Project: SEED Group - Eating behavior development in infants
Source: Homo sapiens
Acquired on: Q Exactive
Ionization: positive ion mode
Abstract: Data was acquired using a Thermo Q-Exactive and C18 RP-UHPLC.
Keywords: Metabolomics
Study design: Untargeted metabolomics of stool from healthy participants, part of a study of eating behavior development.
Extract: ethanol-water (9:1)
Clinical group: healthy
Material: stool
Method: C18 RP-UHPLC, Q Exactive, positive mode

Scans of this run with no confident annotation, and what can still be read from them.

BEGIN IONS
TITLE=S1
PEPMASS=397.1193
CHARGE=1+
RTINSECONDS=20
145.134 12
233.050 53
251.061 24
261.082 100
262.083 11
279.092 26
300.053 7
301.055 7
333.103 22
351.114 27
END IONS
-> Tentative formulas, best first: C21H18FN2O5+ (score 0.57, explains 90%); C19H22N2NaO4S+ (score 0.13, explains 93%). If right, neutral C21H17FN2O5, [M+H]+. Under C21H18FN2O5+: fragments: 351.114 C20H16FN2O3+, 333.103 C20H14FN2O2+, 261.082 C17H10FN2+. Precursor loses CH2O2 to 351.114, CH2O2 + H2O to 333.103, C6H10O4 to 251.061.

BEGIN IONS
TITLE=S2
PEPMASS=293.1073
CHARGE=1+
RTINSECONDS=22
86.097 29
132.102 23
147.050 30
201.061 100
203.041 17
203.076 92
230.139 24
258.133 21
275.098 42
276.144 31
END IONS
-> Precursor loses H2O to 275.098, C6H10O4 to 147.050. Fragments with one fitting formula: 86.097 C5H12N+. Possible markers: 86.097 (leucine or isoleucine immonium).

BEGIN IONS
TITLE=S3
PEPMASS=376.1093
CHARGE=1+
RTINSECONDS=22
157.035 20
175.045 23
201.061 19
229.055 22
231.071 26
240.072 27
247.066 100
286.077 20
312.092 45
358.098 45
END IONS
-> Precursor loses H2O to 358.098, CH2O2 + H2O to 312.092, C5H7NO3 to 247.066.

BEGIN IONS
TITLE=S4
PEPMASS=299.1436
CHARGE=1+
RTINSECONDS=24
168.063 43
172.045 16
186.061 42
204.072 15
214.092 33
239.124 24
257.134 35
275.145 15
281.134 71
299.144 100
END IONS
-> Precursor loses H2O to 281.134, C2H2O to 257.134.

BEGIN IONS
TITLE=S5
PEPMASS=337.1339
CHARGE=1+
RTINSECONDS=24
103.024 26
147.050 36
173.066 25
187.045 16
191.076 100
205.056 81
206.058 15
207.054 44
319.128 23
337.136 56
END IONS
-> Precursor loses C6H10O4 to 191.076.

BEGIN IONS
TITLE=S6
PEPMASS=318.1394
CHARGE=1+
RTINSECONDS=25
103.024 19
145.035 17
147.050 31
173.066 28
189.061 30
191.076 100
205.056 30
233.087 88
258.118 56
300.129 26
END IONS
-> Precursor loses H2O to 300.129, C2H4O2 to 258.118.

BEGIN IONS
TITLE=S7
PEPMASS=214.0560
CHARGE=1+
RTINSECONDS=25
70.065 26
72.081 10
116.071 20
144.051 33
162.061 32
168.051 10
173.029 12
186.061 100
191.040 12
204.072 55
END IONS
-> Precursor loses CO to 186.061.

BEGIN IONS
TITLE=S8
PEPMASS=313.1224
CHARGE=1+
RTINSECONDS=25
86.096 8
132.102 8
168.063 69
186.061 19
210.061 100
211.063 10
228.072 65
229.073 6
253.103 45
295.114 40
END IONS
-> Fragments with one fitting formula: 132.102 C6H14NO2+, 86.096 C5H12N+.
